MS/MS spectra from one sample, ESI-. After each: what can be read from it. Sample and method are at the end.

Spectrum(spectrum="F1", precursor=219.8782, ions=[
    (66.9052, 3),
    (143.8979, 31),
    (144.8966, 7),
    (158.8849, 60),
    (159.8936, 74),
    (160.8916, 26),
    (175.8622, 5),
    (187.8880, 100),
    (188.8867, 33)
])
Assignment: Reads as inorganic or metal-containing ion. Estimated probability 0.80. Observed at 19.0 min. Collision energy 21.5.

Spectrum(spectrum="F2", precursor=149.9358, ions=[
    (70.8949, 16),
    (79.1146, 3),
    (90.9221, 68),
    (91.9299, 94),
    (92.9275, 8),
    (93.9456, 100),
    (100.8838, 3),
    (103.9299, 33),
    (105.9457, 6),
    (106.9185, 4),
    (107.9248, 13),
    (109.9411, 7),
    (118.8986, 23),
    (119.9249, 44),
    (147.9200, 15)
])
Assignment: Reads as inorganic or metal-containing ion. Estimated probability 0.80. Observed at 19.0 min. Collision energy 21.5.

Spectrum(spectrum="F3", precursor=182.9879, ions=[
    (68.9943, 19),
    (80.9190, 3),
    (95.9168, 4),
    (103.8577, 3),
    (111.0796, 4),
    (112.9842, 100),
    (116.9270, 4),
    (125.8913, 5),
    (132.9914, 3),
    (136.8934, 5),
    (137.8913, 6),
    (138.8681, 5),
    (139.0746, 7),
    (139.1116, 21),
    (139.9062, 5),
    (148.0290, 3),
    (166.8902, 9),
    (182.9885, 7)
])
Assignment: Reads as inorganic or metal-containing ion. Estimated probability 0.80. Observed at 19.1 min. Collision energy 21.5.

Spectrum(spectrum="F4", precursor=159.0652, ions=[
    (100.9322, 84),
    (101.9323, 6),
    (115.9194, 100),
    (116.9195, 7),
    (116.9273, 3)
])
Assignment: Reads as inorganic or metal-containing ion. Estimated probability 0.80. The spectrum may be mixed. Observed at 19.1 min. Collision energy 21.5.

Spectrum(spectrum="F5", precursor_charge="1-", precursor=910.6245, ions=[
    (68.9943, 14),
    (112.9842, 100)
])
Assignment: Ion formula probably C48H89NNaO13-. This ion alone may not settle the call. Observed at 19.1 min. Collision energy 21.5.

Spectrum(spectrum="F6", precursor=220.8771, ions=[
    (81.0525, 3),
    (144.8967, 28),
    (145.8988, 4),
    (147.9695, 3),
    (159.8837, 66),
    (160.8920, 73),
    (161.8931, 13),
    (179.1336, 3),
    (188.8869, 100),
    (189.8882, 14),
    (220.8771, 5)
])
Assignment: Reads as inorganic or metal-containing ion. Estimated probability 0.80. Observed at 19.0 min. Collision energy 21.5.

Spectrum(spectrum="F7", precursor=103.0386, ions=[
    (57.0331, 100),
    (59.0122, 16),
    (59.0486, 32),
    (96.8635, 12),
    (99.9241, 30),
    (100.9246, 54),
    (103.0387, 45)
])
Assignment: Mass differences fit CO2 to 59.0486, CH2O2 to 57.0331. The spectrum may be mixed. Observed at 19.1 min. Collision energy 21.5.

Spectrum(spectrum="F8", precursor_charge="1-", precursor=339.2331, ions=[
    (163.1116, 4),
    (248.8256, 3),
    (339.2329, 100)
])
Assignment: Likely 2,2`-Methylenebis(6-tert-butyl-p-cresol), Cc1cc(Cc2cc(C)cc(C(C)(C)C)c2O)c(O)c(C(C)(C)C)c1 (C23H32O2, [M-H]-). Observed at 19.1 min. Collision energy 21.5.

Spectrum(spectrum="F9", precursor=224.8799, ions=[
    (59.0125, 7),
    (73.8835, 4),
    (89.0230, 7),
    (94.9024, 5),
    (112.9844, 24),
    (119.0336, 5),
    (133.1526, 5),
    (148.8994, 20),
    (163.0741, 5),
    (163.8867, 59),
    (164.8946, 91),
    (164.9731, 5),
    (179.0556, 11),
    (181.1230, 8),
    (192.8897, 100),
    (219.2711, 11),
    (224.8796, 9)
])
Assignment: Reads as inorganic or metal-containing ion. Estimated probability 0.80. Observed at 19.1 min. Collision energy 21.5.

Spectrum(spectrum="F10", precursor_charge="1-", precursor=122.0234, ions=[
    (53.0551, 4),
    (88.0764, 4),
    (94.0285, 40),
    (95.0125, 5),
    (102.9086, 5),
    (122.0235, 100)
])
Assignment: Mass differences fit HCN to 95.0125, CO to 94.0285. Observed at 19.1 min. Collision energy 21.5.

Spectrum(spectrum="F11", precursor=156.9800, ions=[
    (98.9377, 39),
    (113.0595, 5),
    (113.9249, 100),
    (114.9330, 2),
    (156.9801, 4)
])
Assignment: Reads as inorganic or metal-containing ion. Estimated probability 0.80. Observed at 19.1 min. Collision energy 21.5.

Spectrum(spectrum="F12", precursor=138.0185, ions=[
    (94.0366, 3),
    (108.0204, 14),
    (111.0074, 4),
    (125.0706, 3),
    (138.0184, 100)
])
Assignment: Reads as inorganic or metal-containing ion. This scan alone may not settle the call. Estimated probability 0.78. Observed at 19.1 min. Collision energy 21.5.

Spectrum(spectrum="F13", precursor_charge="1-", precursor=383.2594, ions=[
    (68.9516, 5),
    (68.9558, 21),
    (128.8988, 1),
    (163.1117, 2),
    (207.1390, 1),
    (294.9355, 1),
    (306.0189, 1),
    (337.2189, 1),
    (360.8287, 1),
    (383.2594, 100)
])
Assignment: The ion is C25H35O3-. This scan alone may not settle the call. Observed at 19.1 min. Collision energy 21.5.

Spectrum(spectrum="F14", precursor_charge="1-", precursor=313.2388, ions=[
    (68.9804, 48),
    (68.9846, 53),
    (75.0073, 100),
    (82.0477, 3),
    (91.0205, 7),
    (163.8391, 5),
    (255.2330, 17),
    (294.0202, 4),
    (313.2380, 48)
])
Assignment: Likely formula C18H34O4 ([M-H]-, ion C18H33O4-). Observed at 19.1 min. Collision energy 21.5.

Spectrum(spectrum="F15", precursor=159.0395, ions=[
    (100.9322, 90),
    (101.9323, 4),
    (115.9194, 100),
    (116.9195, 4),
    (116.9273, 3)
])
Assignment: Reads as inorganic or metal-containing ion. Estimated probability 0.80. The spectrum may be mixed. Observed at 19.1 min. Collision energy 21.5.

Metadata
Organism or sample type: Solanum lycopersicum
MS platform: Thermo Q Exactive Plus Orbitrap
Study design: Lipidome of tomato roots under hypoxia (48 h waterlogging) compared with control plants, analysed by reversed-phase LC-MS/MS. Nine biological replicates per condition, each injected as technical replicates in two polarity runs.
Method: C30 reversed phase, negative mode
Extract: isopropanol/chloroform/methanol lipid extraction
Treatment: control (no waterlogging)
Strain: Moneymaker
Material: roots
Title: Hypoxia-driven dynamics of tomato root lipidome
